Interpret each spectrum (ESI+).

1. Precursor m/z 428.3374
- 88.1129; 4 <C5H14N+>
- 105.0710; 4
- 119.0870; 8
- 130.1243; 6
- 133.0664; 8
- 228.1964; 9 <C13H26NO2+>
- 254.2113; 19 <C15H28NO2+ (C9H18O3 lost)>
- 268.2267; 5 <C16H30NO2+ (C8H16O3 lost)>
- 272.2219; 10 <C15H30NO3+ (C9H16O2 lost)>
- 286.2371; 100 <C16H32NO3+ (C8H14O2 lost)>
- 287.2406; 21
- 410.3254; 15 <C24H44NO4+ (H2O lost)>
- 411.3296; 5
- 428.3374; 20 <precursor>
Call: Tentative composition C24H46NO5+. (p = 0.51). Eluted at 4.3 min.

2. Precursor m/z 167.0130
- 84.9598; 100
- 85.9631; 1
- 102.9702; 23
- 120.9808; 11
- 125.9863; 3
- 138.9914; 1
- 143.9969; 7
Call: Likely inorganic or metal-containing ion. (p = 0.80). Eluted at 4.4 min.

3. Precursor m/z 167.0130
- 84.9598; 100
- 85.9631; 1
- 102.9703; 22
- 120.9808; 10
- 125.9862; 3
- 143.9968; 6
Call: Likely calcium adduct ion: CaC5H7N2O2+. (p = 0.89). Eluted at 4.3 min.

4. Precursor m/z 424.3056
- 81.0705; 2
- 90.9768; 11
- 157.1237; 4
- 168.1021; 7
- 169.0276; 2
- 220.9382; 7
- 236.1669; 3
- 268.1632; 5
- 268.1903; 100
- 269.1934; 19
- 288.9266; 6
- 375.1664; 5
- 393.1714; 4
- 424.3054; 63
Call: Ranked ion formulas (unconfirmed): C24H42NO5+, score 0.36. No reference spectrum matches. Eluted at 4.4 min.

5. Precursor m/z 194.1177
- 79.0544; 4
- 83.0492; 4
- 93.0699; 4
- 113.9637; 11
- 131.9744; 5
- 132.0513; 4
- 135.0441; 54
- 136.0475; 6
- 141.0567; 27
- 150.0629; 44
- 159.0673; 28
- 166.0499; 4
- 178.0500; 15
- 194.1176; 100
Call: The ion is C11H16NO2+. Eluted at 4.3 min.

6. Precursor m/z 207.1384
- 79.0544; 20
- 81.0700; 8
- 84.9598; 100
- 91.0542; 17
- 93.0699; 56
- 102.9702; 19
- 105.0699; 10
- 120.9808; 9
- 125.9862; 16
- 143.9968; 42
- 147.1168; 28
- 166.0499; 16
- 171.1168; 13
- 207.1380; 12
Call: The ion is C13H19O2+. Much of the strong signal is not assigned to this ion. Eluted at 4.2 min.

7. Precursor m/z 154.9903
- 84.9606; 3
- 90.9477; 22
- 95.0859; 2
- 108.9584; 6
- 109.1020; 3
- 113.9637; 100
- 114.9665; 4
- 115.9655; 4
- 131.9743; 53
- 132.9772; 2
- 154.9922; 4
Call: Likely inorganic or metal-containing ion. (p = 0.80). Eluted at 4.4 min.

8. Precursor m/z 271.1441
- 195.1376; 7
- 212.1100; 6
- 225.1057; 5
- 227.0847; 5
- 239.1182; 9 <C15H15N2O+ (CH4O lost)>
- 240.1290; 6
- 241.0970; 31 <C14H13N2O2+ (C2H6 lost)>
- 242.1024; 7
- 243.1162; 6
- 254.2154; 4
- 255.1166; 6
- 256.1204; 31 <C15H16N2O2+•>
- 257.1234; 8
- 271.1436; 100 <precursor>
Call: Ion C16H19N2O2+, likely [M+H]+ of C16H18N2O2; structure open. A better scan would help confirm this. (p = 0.78). Eluted at 4.4 min.

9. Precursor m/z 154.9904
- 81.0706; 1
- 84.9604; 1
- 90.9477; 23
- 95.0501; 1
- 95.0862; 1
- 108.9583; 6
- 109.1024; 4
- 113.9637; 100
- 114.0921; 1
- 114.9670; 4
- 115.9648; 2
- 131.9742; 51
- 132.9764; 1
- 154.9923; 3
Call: Likely inorganic or metal-containing ion. (p = 0.80). Eluted at 4.2 min.

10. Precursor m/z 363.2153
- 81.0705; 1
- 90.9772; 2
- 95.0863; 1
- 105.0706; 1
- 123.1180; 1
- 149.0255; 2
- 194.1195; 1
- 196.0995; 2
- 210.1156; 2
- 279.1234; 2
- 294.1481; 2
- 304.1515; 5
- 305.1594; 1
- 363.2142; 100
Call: The ion is C19H32NaO5+. Another ion of the same compound would help confirm this. Eluted at 4.4 min.

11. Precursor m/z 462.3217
- 79.0549; 2
- 81.0707; 2
- 105.0699; 74 <C8H9+>
- 106.0732; 8
- 288.1952; 22 <C18H26NO2+ (C9H18O3 lost)>
- 289.1983; 6
- 306.1564; 3
- 306.1727; 5
- 306.2056; 100 <C18H28NO3+ (C9H16O2 lost)>
- 307.2086; 20
- 308.2190; 2
- 444.3101; 11 <C27H42NO4+ (H2O lost)>
- 445.3150; 4
- 462.3204; 23 <precursor>
Call: Tentative composition C27H44NO5+. A better scan would help confirm this. (p = 0.78). Eluted at 4.3 min.

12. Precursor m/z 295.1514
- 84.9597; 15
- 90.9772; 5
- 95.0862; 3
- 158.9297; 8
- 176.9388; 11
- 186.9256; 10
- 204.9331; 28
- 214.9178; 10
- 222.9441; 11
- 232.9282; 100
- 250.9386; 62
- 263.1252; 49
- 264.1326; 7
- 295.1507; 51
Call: Ion C14H24NaO5+, likely [M+Na]+ of C14H24O5; structure open. Much of the strong signal is not assigned to this ion. Eluted at 4.3 min.

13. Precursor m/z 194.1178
- 95.0490; 1
- 107.0492; 4 <C7H7O+ (C4H9NO lost)>
- 110.0600; 2
- 113.9637; 11
- 131.9743; 6
- 135.0440; 53 <C8H7O2+ (C3H9N lost)>
- 136.0474; 6
- 140.0704; 1
- 149.9615; 2
- 150.0548; 10 <C8H8NO2+ (C3H8 lost)>
- 166.0499; 4
- 172.9775; 1
- 178.0499; 12
- 194.1176; 100 <precursor>
Call: Ion C11H16NO2+, likely [M+H]+ of C11H15NO2; structure open. (p = 0.74). Eluted at 4.4 min.

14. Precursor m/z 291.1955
- 79.0551; 33 <C6H7+>
- 81.0700; 56 <C6H9+>
- 93.0708; 29 <C7H9+ (C11H18O3 lost)>
- 95.0501; 31 <C6H7O+ (C12H20O2 lost)>
- 95.0855; 41 <C7H11+ (C11H16O3 lost)>
- 105.0711; 32
- 119.0869; 29
- 131.0870; 29
- 145.1030; 31
- 147.0823; 30
- 171.1190; 29
- 189.1272; 100 <C13H17O+ (C5H10O2 lost)>
- 273.1897; 36
- 291.1944; 96 <precursor>
Call: The ion is C18H27O3+. A better scan would help confirm this. (p = 0.98). Eluted at 4.3 min.

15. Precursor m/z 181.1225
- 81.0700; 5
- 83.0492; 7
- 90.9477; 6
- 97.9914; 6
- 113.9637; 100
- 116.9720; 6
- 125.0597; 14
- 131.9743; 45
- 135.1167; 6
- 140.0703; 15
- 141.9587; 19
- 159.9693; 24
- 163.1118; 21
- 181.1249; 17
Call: Ion C11H17O2+, likely [M+H]+ of C11H16O2; structure open. Much of the strong signal is not assigned to this ion. Eluted at 4.2 min.

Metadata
Organism: Zea mays with Bacillus subtilis
Instrument: Q-Exactive
Preparation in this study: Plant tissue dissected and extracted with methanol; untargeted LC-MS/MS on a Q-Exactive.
Extract: methanol
Material: corn plant tissue
Treatment: Bacillus subtilis inoculation
Title: Corn-Bacillus Interaction V
